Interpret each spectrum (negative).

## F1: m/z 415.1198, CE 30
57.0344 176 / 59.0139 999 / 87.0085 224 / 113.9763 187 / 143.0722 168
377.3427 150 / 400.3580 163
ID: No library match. Formula: undetermined. The spectrum may be mixed. Eluted at 95 s.

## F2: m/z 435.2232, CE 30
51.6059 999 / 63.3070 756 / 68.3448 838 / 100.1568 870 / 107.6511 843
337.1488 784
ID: Ion formula probably C20H35O10-. This scan alone may not settle the call. Some main peaks are unassigned, so the spectrum may be mixed. The spectrum may be mixed. Eluted at 95 s.

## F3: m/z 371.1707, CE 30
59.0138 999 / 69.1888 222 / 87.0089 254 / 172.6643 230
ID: Ion formula C18H27O8-; adduct and structure open. Estimated probability 0.99. The spectrum may be mixed. Eluted at 96 s.
Assigned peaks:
- m/z 59.0138 C2H3O2-
- m/z 87.0089 C3H3O3-

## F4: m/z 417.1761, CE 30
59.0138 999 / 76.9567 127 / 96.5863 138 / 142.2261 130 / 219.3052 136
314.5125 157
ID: Ion formula C19H29O10-; adduct and structure open. This scan alone may not settle the call. Estimated probability 0.96. The spectrum may be mixed. Eluted at 96 s.
Assigned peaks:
- m/z 59.0138 C2H3O2-

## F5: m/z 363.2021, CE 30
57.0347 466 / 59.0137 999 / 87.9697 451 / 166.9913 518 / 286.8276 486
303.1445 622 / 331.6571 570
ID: Ion formula probably C17H31O8-. Estimated probability 0.65. The spectrum may be mixed. Eluted at 96 s.
Assigned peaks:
- m/z 57.0347 C3H5O-
- m/z 59.0137 C2H3O2-
- m/z 303.1445 C14H23O7- (C3H8O lost)

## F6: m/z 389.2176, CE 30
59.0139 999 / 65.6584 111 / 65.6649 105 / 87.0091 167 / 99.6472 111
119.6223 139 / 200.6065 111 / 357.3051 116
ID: Ion formula C19H33O8-; adduct and structure open. Estimated probability 0.97. The spectrum may be mixed. Eluted at 96 s.
Assigned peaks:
- m/z 59.0139 C2H3O2-
- m/z 87.0091 C3H3O3-

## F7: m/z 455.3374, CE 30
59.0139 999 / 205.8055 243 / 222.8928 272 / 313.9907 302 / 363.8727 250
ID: Ion formula probably C26H47O6-. Some main peaks are unassigned, so the spectrum may be mixed. The spectrum may be mixed. Eluted at 96 s.

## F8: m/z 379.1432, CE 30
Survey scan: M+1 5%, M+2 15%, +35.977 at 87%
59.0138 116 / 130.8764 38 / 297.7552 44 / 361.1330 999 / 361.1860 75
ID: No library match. Formula: undetermined. Neutral losses: H2O to 361.1330. Eluted at 97 s.

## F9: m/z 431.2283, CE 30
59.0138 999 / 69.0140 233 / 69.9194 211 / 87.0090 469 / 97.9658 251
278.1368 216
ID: Ion formula C21H35O9-; adduct and structure open. This scan alone may not settle the call. Estimated probability 0.96. The spectrum may be mixed. Eluted at 97 s.
Assigned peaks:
- m/z 59.0138 C2H3O2-
- m/z 87.0090 C3H3O3-

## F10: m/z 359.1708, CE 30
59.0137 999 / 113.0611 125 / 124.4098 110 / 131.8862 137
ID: Ion formula probably C17H27O8-. Estimated probability 0.87. The spectrum may be mixed. Eluted at 97 s.
Assigned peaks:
- m/z 59.0137 C2H3O2-
- m/z 113.0611 C6H9O2-

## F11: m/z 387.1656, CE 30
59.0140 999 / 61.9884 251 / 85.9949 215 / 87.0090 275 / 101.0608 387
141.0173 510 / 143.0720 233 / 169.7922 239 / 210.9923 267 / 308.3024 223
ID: Ion formula probably C18H27O9-. Estimated probability 0.70. The spectrum may be mixed. Eluted at 97 s.
Assigned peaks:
- m/z 59.0140 C2H3O2-
- m/z 87.0090 C3H3O3-
- m/z 101.0608 C5H9O2-
- m/z 143.0720 C7H11O3-

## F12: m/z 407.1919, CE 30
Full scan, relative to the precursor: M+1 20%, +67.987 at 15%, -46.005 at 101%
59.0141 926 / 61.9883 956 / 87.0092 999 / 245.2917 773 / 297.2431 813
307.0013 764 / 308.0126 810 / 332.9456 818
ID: Ion formula probably C18H31O10-. Some main peaks are unassigned, so the spectrum may be mixed. Eluted at 97 s.

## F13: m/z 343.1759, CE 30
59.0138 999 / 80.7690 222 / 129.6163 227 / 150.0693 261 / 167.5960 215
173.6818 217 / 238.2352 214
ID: Ion formula probably C17H27O7-. Estimated probability 0.87. The spectrum may be mixed. Eluted at 97 s.
Assigned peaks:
- m/z 59.0138 C2H3O2-
- m/z 150.0693 C9H10O2-•

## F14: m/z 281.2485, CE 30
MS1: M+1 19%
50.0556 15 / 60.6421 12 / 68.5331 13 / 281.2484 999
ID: Ion formula probably C18H33O2-. This scan alone may not settle the call. Eluted at 98 s.

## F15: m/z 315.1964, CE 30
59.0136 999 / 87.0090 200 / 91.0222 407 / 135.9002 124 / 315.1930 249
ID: Ion formula probably C20H27O3-. This scan alone may not settle the call. Estimated probability 0.85. The spectrum may be mixed. Eluted at 98 s.
Assigned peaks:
- m/z 59.0136 C2H3O2-
- m/z 87.0090 C3H3O3-
- m/z 315.1930 C20H27O3- (precursor)
Possible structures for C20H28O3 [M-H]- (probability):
- 0.19 15-deoxy-PGJ2, CCCCCC=CC=C1C(=O)C=CC1CC=CCCCC(=O)O
- 0.81 none of these

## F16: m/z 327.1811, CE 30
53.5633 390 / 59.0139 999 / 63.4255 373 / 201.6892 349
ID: Ion formula C17H27O6-; adduct and structure open. This scan alone may not settle the call. The spectrum may be mixed. Eluted at 99 s.

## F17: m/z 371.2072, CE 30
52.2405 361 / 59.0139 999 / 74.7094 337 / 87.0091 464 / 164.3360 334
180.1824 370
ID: Ion formula C19H31O7-; adduct and structure open. Estimated probability 0.94. The spectrum may be mixed. Eluted at 99 s.
Assigned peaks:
- m/z 59.0139 C2H3O2-
- m/z 87.0091 C3H3O3-

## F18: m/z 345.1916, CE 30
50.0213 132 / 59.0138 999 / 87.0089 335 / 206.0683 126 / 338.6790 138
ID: Ion formula probably C17H29O7-. Estimated probability 0.88. The spectrum may be mixed. Eluted at 99 s.
Assigned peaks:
- m/z 59.0138 C2H3O2-
- m/z 87.0089 C3H3O3-

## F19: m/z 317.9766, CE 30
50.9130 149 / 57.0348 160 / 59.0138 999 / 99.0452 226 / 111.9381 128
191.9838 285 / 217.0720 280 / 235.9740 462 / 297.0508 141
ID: Likely salt cluster ion: C6H11NO8PNaK-. This scan alone may not settle the call. Estimated probability 0.81. The spectrum may be mixed. Eluted at 99 s.

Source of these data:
Organism or sample type: Caenorhabditis elegans
MS platform: Thermo Orbitrap ID-X Tribrid
Study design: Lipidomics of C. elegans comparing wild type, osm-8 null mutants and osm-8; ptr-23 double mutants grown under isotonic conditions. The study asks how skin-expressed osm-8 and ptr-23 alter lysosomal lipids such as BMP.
Material: whole worms (day 1 adults)
Time: day 1 adult
Genotype: osm-8(dr170) mutant
Medium: NGM plates with OP50, 51 mM NaCl
Method: negative mode lipidomics, C18
Title: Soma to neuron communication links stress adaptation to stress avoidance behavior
